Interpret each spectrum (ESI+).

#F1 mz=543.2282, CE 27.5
faint [below 5%] | 55.0187 57.0706 [C4H9+] 73.0287 [C3H5O2+] 91.0396 98.9756 103.0754 109.0285 [C6H5O2+] 147.0439 163.0600 [C6H11O5+] 279.1073 363.0944 470.1688
moderate [5-30%] | 57.0342 [C3H5O+] 61.0291 [C2H5O2+] 67.0550 [C5H7+] 70.0658 81.0341 [C5H5O+] 97.0287 [C5H5O2+] 127.0389 [C6H7O3+] 145.0494 [C6H9O4+] 229.1073 [C11H17O5+] 261.0957
intense [above 30% of base peak] | 69.0342 [C4H5O+] 71.0498 [C4H7O+] 85.0289 [C4H5O2+] 85.0653 [C5H9O+] 99.0444 [C5H7O2+] 117.0547 [C5H9O3+]
Assignment: Best ion formula, uncertain: C22H39O15+.

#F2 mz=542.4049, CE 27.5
faint [below 5%] | 52.9626 55.0187 [C3H3O+] 111.0807 [C7H11O+] 127.1181
moderate [5-30%] | 57.0342 [C3H5O+] 57.0706 [C4H9+] 89.0603 91.0547 [C7H7+] 93.0704 [C7H9+] 109.1015 [C8H13+] 119.0848 [C9H11+] 123.1167 [C9H15+] 516.7482
intense [above 30% of base peak] | 55.0551 [C4H7+] 67.0549 [C5H7+] 69.0706 [C5H9+] 79.0547 [C6H7+] 81.0705 [C6H9+] 83.0860 [C6H11+] 95.0860 [C7H11+] 97.1016 [C7H13+] 107.0859 [C8H11+] 125.0962 [C8H13O+] 189.1119 [C9H17O4+] 227.1273 [C12H19O4+] 245.1376 [C12H21O5+] 337.2730 [C21H37O3+] 507.3687 [C30H51O6+ (loss of H2O + NH3)]
Assignment: Best ion formula, uncertain: C30H56NO7+.

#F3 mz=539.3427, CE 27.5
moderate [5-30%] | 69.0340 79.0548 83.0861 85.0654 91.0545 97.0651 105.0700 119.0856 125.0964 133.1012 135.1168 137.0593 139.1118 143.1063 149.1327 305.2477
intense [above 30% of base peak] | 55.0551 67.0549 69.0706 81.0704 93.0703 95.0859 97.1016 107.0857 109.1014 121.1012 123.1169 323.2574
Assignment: By mass alone: 149.1327 C11H17+, 139.1118 C9H15O+, 135.1168 C10H15+, 133.1012 C10H13+, 125.0964 C8H13O+, 123.1169 C9H15+, 121.1012 C9H13+, 119.0856 C9H11+, 109.1014 C8H13+, 107.0857 C8H11+, 105.0700 C8H9+, 97.1016 C7H13+, 97.0651 C6H9O+, 95.0859 C7H11+, 93.0703 C7H9+, 91.0545 C7H7+, 85.0654 C5H9O+, 83.0861 C6H11+, 81.0704 C6H9+, 79.0548 C6H7+, 69.0340 C4H5O+.

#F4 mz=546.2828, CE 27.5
faint [below 5%] | 83.0858 [C6H11+] 157.1015 [C12H13+] 269.2255
moderate [5-30%] | 55.0186 [C3H3O+] 55.0551 [C4H7+] 57.0342 [C3H5O+] 69.0705 [C5H9+] 88.0397 [C3H6NO2+] 95.0494 [C6H7O+] 98.9845 [H4O4P+] 107.0856 [C8H11+] 109.1012 [C8H13+] 117.0700 [C9H9+] 119.0858 [C9H11+] 121.1011 [C9H13+] 129.0546 [C6H9O3+] 131.0852 [C10H11+] 133.1013 [C10H13+] 143.0862 [C11H11+] 203.1794 [C15H23+]
intense [above 30% of base peak] | 67.0550 [C5H7+] 79.0548 [C6H7+] 81.0704 [C6H9+] 91.0546 [C7H7+] 93.0702 [C7H9+] 95.0859 [C7H11+] 105.0702 [C8H9+] 361.2731 [C23H37O3+]
Assignment: Tentatively the lipid LPS 20:4 (C26H44NO9P, [M+H]+).

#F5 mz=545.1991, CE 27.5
faint [below 5%] | 69.0341 [C4H5O+] 92.0873 104.0185 107.0498 [C7H7O+] 131.0497 [C9H7O+] 137.0237 [C7H5O3+] 137.0595 [C8H9O2+] 141.9219 163.0388 [C9H7O3+] 173.1320 [C13H17+] 189.0561 195.0270 [C7H8NaO5+] 395.1132 425.1230 [C23H21O8+] 449.1211 479.1404 515.1884 [C25H32NaO10+ (loss of CH2O)] 519.0020
intense [above 30% of base peak] | 545.1987 [precursor]
Assignment: Composition C26H34NaO11+; not identified further.

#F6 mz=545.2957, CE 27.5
moderate [5-30%] | 55.0551 [C4H7+] 57.0342 [C3H5O+] 59.0737 60.0816 61.0291 [C2H5O2+] 67.0547 [C5H7+] 69.0342 [C4H5O+] 69.0706 [C5H9+] 81.0341 [C5H5O+] 85.0291 [C4H5O2+] 91.0547 [C7H7+] 95.0859 [C7H11+] 97.0652 [C6H9O+] 97.1015 [C7H13+] 105.0704 [C8H9+] 107.0861 [C8H11+] 111.0443 [C6H7O2+] 237.1523 291.1954 [C18H27O3+] 449.1219 527.3381
intense [above 30% of base peak] | 58.0659 79.0549 [C6H7+] 81.0704 [C6H9+] 93.0703 [C7H9+] 236.1488 395.1124 425.1245
Assignment: Best ion formula, uncertain: C27H45O11+.

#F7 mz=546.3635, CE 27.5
faint [below 5%] | 69.0706 75.0447 79.0548 [C6H7+] 85.0290 91.0547 93.0703 95.0495 105.0699 117.0711 218.1382 [C10H20NO4+] 234.1334 271.0231 372.2386
moderate [5-30%] | 57.0342 [C3H5O+] 60.0815 [C3H10N+] 67.0549 [C5H7+] 102.0552 [C4H8NO2+] 117.0788 144.1024 [C7H14NO2+] 160.0971 [C7H14NO3+] 162.1125 [C7H16NO3+] 290.1582 390.2500 [C19H36NO7+] 512.3583 546.3636 [precursor]
intense [above 30% of base peak] | 58.0659 [C3H8N+] 59.0737 236.1490 [C10H22NO5+]
Assignment: Ion C28H52NO9+, likely [M+H]+ of C28H51NO9; structure open.

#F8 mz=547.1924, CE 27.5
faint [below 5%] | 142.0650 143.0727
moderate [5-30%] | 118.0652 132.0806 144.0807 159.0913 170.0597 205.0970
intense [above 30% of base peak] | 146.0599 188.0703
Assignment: Tentative formulas, best first: C26H31N2O11+ 0.67. Under C26H31N2O11+: fragment formulas: 205.0970 C11H13N2O2+, 188.0703 C11H10NO2+, 170.0597 C11H8NO+, 159.0913 C10H11N2+, 146.0599 C9H8NO+, 144.0807 C10H10N+, 132.0806 C9H10N+, 118.0652 C8H8N+.

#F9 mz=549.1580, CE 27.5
faint [below 5%] | 85.0290 145.0282 163.0392 177.0548 [C10H9O3+]
moderate [5-30%] | 137.0234 [C7H5O3+]
intense [above 30% of base peak] | 387.1044 [C18H20NaO8+] 549.1567 [precursor]
Assignment: Best ion formula, uncertain: C24H30NaO13+.

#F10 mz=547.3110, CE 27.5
moderate [5-30%] | 55.0186 [C3H3O+] 57.0343 [C3H5O+] 69.0706 [C5H9+] 83.0496 [C5H7O+] 95.0860 [C7H11+] 97.0651 [C6H9O+] 111.0441 [C6H7O2+] 119.0857 [C9H11+] 121.1013 [C9H13+] 131.0855 [C10H11+] 135.1167 [C10H15+] 145.1008 [C11H13+] 149.0959 [C10H13O+] 163.1115 [C11H15O+] 223.1328 [C13H19O3+] 293.2098
intense [above 30% of base peak] | 55.0550 [C4H7+] 67.0549 [C5H7+] 79.0547 [C6H7+] 81.0704 [C6H9+] 83.0861 [C6H11+] 91.0546 [C7H7+] 93.0703 [C7H9+] 95.0495 [C6H7O+] 105.0702 [C8H9+] 107.0859 [C8H11+] 275.2010 [C18H27O2+] 367.2474 [C21H35O5+]
Assignment: Ion C27H47O11+, likely [M+H]+ of C27H46O11; structure open.

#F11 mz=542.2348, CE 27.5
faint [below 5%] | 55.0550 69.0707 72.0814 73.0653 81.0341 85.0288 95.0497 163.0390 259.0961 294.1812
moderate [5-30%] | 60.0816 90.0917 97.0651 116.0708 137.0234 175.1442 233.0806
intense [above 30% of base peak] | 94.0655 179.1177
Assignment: By mass alone: 116.0708 C5H10NO2+, 97.0651 C6H9O+, 94.0655 C6H8N+, 90.0917 C4H12NO+.

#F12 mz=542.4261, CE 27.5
faint [below 5%] | 55.0550 97.1015 [C7H13+] 107.0706 [C4H11O3+] 117.0910 199.2057
moderate [5-30%] | 73.0655 [C4H9O+] 85.1017 [C6H13+] 87.0445 [C4H7O2+] 177.1120 [C8H17O4+] 243.2317 [C15H31O2+] 287.2585 [C17H35O3+] 371.2266 [C16H35O9+] 525.3996 [C27H57O9+ (loss of NH3)] 542.4242 [precursor]
intense [above 30% of base peak] | 57.0707 [C4H9+] 71.0862 [C5H11+] 89.0602 [C4H9O2+] 133.0858 [C6H13O3+]
Assignment: Tentatively CCCCCCCCCCCOCCOCCOCCOCCOCCOCCOCCOCCO or a related isomer (C27H56O9, [M+NH4]+). Class: Organooxygen compounds.
Chance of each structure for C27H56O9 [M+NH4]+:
CCCCCCCCCCCOCCOCCOCCOCCOCCOCCOCCOCCO 60%
other 40%

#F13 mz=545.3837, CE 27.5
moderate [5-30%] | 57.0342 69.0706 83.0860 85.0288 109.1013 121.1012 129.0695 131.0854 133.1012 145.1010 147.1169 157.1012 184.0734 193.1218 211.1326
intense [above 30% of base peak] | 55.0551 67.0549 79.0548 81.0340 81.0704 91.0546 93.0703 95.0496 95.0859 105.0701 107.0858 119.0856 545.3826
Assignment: By mass alone: 157.1012 C12H13+, 147.1169 C11H15+, 145.1010 C11H13+, 133.1012 C10H13+, 131.0854 C10H11+, 129.0695 C10H9+, 121.1012 C9H13+, 119.0856 C9H11+, 109.1013 C8H13+, 107.0858 C8H11+, 105.0701 C8H9+, 95.0859 C7H11+, 95.0496 C6H7O+, 93.0703 C7H9+, 91.0546 C7H7+, 85.0288 C4H5O2+, 83.0860 C6H11+, 81.0704 C6H9+, 81.0340 C5H5O+, 79.0548 C6H7+.

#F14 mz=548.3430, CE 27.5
moderate [5-30%] | 55.0550 [C4H7+] 69.0706 [C5H9+] 109.1015 [C8H13+] 117.0699 [C9H9+] 129.0699 [C10H9+] 131.0855 [C10H11+] 143.0855 [C11H11+] 145.1011 [C11H13+] 149.1326 [C11H17+] 159.1166 [C12H15+] 161.1323 [C12H17+] 171.1165 [C13H15+] 241.1951 [C18H25+]
intense [above 30% of base peak] | 67.0550 [C5H7+] 79.0548 [C6H7+] 81.0704 [C6H9+] 91.0546 [C7H7+] 93.0703 [C7H9+] 95.0859 [C7H11+] 105.0702 [C8H9+] 107.0858 [C8H11+] 119.0857 [C9H11+] 121.1014 [C9H13+] 133.1011 [C10H13+] 135.1168 [C10H15+] 147.1168 [C11H15+] 259.2053 [C18H27O+] 351.2524 [C21H35O4+]
Assignment: Tentatively the lipid MGMG 18:3;O (C27H46O10, [M+NH4]+).

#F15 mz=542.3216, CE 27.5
faint [below 5%] | 56.0503 57.0705 [C4H9+]
moderate [5-30%] | 55.0551 [C4H7+] 57.0343 [C3H5O+] 71.0736 79.0546 [C6H7+] 83.0860 [C6H11+] 91.0546 [C7H7+] 93.0702 [C7H9+] 97.1013 [C7H13+] 104.1071 [C5H14NO+] 105.0700 [C8H9+] 107.0860 [C8H11+] 109.1016 [C8H13+] 119.0853 [C9H11+] 121.1011 [C9H13+] 123.1164 [C9H15+] 133.1009 [C10H13+] 337.2729 [C21H37O3+] 359.2541
intense [above 30% of base peak] | 67.0549 [C5H7+] 69.0705 [C5H9+] 81.0704 [C6H9+] 86.0969 [C5H12N+] 95.0858 [C7H11+] 146.9816 [C2H5NaO4P+] 483.2477 [C23H41NaO7P+ (loss of C3H9N)] 542.3190 [precursor]
Assignment: Probably LPC 18:2, C26H50NO7P, as [M+Na]+.

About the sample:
Organism listed for the study: Alsophila spinulosa
MS platform: Q Exactive
Study: Reference metabolome of Alsophila spinulosa, several tissues, redundant spectra removed
